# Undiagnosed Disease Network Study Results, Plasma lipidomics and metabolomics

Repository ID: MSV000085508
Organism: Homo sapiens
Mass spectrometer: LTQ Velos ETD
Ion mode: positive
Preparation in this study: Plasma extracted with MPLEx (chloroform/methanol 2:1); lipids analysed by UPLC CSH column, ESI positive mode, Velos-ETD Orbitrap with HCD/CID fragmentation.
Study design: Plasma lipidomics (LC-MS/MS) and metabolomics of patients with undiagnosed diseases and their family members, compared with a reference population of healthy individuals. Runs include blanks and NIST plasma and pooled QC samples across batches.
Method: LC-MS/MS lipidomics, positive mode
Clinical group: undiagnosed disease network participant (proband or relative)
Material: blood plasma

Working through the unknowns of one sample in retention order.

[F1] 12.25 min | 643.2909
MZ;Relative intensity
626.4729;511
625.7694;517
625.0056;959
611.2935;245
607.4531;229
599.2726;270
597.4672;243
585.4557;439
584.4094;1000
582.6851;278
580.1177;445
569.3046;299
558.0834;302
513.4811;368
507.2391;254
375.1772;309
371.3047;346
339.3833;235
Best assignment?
Composition C33H50NaO7P2+; not identified further. Another ion of the same compound would help confirm this.

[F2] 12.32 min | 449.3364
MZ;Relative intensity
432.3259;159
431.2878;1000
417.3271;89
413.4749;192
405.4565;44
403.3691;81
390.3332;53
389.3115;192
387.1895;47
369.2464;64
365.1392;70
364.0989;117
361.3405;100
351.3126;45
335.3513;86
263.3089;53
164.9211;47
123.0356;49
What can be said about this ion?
Tentative composition C26H45N2O4+. A better scan would help confirm this. Some main peaks are unassigned, so the spectrum may be mixed.

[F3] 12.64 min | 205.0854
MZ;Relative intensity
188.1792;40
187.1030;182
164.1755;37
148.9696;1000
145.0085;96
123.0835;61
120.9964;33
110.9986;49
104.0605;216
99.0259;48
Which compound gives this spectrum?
Tentative composition C12H13O3+. A better scan would help confirm this. Some main peaks are unassigned, so the spectrum may be mixed.

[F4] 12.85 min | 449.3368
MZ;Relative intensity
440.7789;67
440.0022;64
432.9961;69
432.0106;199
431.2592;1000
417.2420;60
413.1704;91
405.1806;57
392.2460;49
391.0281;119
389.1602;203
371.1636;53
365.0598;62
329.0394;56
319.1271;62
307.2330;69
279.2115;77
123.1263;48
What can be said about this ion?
Tentative composition C26H45N2O4+. A better scan would help confirm this. Some main peaks are unassigned, so the spectrum may be mixed.

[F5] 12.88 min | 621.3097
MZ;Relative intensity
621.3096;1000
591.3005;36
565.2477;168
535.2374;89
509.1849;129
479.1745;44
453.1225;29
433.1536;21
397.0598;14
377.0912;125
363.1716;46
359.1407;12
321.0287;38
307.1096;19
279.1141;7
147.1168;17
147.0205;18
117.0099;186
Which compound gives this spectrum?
Ion C33H51O7P2+, likely [M+H]+ of C33H50O7P2; structure open. A better scan would help confirm this.
Peaks:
- 147.0205 C5H8O3P+
- 147.1168 C11H15+
- 307.1096 C16H20O4P+
- 321.0287 C11H15O7P2+
- 359.1407 C20H24O4P+
- 363.1716 C20H28O4P+
- 377.0912 C15H23O7P2+
- 397.0598 C17H19O7P2+
- 433.1536 C19H31O7P2+
- 453.1225 C21H27O7P2+
- 479.1745 C24H33O6P2+
- 509.1849 C25H35O7P2+
- 535.2374 C28H41O6P2+
- 565.2477 C29H43O7P2+
- 591.3005 C32H49O6P2+
- 621.3096 precursor
Candidates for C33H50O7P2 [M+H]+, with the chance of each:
- 29% CC(C)(C)c1ccc(OP2OCC3(CO2)COP(=O)(Oc2ccc(C(C)(C)C)cc2C(C)(C)C)OC3)c(C(C)(C)C)c1
- 3% CC(C)(C)c1ccc(OP2(=O)OCC3(CO2)COP(=O)(c2ccc(C(C)(C)C)cc2C(C)(C)C)OC3)c(C(C)(C)C)c1 (in silico)
- 68% none of these

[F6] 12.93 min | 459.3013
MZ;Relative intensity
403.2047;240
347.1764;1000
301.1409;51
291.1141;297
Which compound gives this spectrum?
Ion C28H44O3P+, likely [M+H]+ of C28H43O3P; structure open. Class: Benzene and substituted derivatives.
Peaks:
- 291.1141 C16H20O3P+
- 347.1764 C20H28O3P+
Candidates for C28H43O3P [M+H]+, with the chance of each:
- 24% bis(2,4-ditert-butylphenyl) hydrogen phosphite, CC(C)(C)c1ccc(OP(O)Oc2ccc(C(C)(C)C)cc2C(C)(C)C)c(C(C)(C)C)c1
- 5% CC(C)(C)CC(C)(C)c1ccc(OP(O)Oc2ccc(C(C)(C)CC(C)(C)C)cc2)cc1
- 5% bis(3,4-ditert-butylphenyl) hydrogen phosphite, CC(C)(C)c1ccc(OP(O)Oc2ccc(C(C)(C)C)c(C(C)(C)C)c2)cc1C(C)(C)C
- 4% bis(4-tert-butylphenyl) 2-ethylhexyl phosphite, CCCCC(CC)COP(Oc1ccc(C(C)(C)C)cc1)Oc1ccc(C(C)(C)C)cc1
- 4% bis(2,6-ditert-butylphenyl) hydrogen phosphite, CC(C)(C)c1cccc(C(C)(C)C)c1OP(O)Oc1c(C(C)(C)C)cccc1C(C)(C)C
- 58% none of these

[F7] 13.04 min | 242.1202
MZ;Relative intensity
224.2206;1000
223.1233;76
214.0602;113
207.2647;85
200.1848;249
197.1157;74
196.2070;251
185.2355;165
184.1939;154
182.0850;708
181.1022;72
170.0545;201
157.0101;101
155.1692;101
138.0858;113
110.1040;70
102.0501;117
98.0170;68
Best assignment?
Tentative composition C12H20NO2S+. A better scan would help confirm this. Some main peaks are unassigned, so the spectrum may be mixed.

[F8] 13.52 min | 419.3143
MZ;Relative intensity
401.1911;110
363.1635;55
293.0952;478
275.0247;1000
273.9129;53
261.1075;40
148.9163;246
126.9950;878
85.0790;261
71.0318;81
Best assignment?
Composition C26H43O4+; not identified further. A better scan would help confirm this. Some main peaks are unassigned, so the spectrum may be mixed.

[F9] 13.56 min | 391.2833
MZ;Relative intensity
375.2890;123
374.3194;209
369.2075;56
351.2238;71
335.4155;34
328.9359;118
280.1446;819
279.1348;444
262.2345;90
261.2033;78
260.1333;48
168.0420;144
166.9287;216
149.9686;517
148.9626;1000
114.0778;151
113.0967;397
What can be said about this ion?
Tentative composition C24H39O4+. Some main peaks are unassigned, so the spectrum may be mixed.

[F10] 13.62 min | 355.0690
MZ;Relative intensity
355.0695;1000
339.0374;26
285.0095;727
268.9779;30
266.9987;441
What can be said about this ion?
Reads as siloxane background ion.

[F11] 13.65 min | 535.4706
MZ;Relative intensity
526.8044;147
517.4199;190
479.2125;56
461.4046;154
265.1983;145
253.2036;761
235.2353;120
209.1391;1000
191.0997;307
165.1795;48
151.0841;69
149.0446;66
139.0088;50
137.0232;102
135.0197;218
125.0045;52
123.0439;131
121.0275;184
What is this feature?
Composition C34H63O4+; not identified further. A better scan would help confirm this. Some main peaks are unassigned, so the spectrum may be mixed.

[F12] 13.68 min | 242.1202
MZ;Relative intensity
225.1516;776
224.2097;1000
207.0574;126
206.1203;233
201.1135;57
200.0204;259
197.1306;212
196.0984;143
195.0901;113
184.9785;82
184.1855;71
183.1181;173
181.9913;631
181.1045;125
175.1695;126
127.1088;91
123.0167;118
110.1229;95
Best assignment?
Tentative composition C12H20NO2S+. A better scan would help confirm this. Some main peaks are unassigned, so the spectrum may be mixed.

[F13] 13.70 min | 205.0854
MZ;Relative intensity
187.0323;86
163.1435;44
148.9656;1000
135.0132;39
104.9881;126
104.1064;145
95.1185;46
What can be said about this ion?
Tentative composition C12H13O3+. A better scan would help confirm this. Some main peaks are unassigned, so the spectrum may be mixed.

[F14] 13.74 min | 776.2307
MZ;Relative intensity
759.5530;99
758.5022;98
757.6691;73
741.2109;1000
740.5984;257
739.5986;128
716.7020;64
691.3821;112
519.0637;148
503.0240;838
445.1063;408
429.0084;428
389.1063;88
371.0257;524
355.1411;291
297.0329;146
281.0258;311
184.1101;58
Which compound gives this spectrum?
Reads as siloxane background ion. A better scan would help confirm this.

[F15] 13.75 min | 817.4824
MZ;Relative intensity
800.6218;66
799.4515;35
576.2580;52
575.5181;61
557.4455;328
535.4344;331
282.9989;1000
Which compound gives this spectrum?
Ion C40H75NaO13P+, likely [M+Na]+ of C40H75O13P; structure open. Class: Glycerophospholipids. A better scan would help confirm this.

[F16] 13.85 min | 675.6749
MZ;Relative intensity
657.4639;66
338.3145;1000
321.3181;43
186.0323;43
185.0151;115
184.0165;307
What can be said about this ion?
Composition C44H87N2O2+; not identified further. A better scan would help confirm this. Some main peaks are unassigned, so the spectrum may be mixed.

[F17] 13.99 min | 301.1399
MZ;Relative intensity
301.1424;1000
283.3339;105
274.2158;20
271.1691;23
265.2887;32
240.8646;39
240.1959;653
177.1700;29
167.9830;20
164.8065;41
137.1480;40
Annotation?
Tentative composition C16H22NaO4+. A better scan would help confirm this.

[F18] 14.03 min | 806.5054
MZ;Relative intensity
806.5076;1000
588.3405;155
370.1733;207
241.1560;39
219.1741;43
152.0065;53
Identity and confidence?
Tentatively CC(C)Cc1cc(Cn2c(=O)n(Cc3cc(CC(C)C)c(O)c(C(C)(C)C)c3)c(=O)n(Cc3cc(CC(C)C)c(O)c(C(C)(C)C)c3)c2=O)cc(C(C)(C)C)c1O or a related isomer (C48H69N3O6, [M+Na]+).
Peaks:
- 152.0065 C3H3N3NaO3+
- 219.1741 C15H23O+
- 241.1560 C15H22NaO+
- 370.1733 C18H25N3NaO4+
- 806.5076 precursor
Candidates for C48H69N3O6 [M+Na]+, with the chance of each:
- 30% Irganox 3114, CC(C)(C)c1cc(Cn2c(=O)n(Cc3cc(C(C)(C)C)c(O)c(C(C)(C)C)c3)c(=O)n(Cc3cc(C(C)(C)C)c(O)c(C(C)(C)C)c3)c2=O)cc(C(C)(C)C)c1O
- 3% CC(C)Cc1cc(Cn2c(=O)n(Cc3cc(CC(C)C)c(O)c(C(C)(C)C)c3)c(=O)n(Cc3cc(CC(C)C)c(O)c(C(C)(C)C)c3)c2=O)cc(C(C)(C)C)c1O
- 67% none of these

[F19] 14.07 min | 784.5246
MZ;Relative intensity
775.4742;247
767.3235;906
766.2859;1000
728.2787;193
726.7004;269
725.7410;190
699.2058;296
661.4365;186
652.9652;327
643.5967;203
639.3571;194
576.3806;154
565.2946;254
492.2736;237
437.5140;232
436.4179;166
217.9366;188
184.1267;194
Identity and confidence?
Tentative composition C48H70N3O6+. Another ion of the same compound would help confirm this. Some main peaks are unassigned, so the spectrum may be mixed.

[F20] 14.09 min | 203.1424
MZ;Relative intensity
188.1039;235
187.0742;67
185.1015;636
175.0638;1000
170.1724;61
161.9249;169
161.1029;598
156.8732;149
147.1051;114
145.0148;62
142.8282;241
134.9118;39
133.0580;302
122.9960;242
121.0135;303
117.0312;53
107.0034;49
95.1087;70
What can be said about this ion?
Tentative composition C14H19O+. Possibly formed in the source. Some main peaks are unassigned, so the spectrum may be mixed.

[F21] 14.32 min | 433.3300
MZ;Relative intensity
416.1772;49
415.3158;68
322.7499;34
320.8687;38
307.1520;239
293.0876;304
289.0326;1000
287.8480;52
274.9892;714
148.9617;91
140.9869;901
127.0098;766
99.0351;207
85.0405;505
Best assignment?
Composition C27H45O4+; not identified further. A better scan would help confirm this. Some main peaks are unassigned, so the spectrum may be mixed.

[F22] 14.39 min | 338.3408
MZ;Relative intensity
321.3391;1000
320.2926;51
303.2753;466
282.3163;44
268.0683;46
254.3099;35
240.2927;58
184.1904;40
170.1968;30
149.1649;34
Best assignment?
Tentative composition C22H44NO+.
Peaks:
- 282.3163 C19H40N+

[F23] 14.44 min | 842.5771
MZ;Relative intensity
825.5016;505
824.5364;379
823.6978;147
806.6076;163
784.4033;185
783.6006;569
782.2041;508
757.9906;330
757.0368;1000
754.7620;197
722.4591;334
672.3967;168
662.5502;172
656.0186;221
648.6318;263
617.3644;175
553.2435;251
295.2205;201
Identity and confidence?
Tentative composition C50H76N5O6+. Another ion of the same compound would help confirm this. Some main peaks are unassigned, so the spectrum may be mixed.

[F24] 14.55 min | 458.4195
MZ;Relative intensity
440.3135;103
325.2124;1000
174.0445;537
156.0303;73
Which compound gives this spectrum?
Composition C27H56NO4+; not identified further. A better scan would help confirm this. Some main peaks are unassigned, so the spectrum may be mixed.

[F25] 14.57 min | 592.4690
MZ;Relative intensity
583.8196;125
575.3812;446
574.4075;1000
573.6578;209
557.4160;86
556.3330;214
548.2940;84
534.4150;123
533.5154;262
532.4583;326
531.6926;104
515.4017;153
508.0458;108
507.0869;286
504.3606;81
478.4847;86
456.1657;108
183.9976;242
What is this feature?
Composition C32H67NO6P+; not identified further. A better scan would help confirm this. Some main peaks are unassigned, so the spectrum may be mixed.
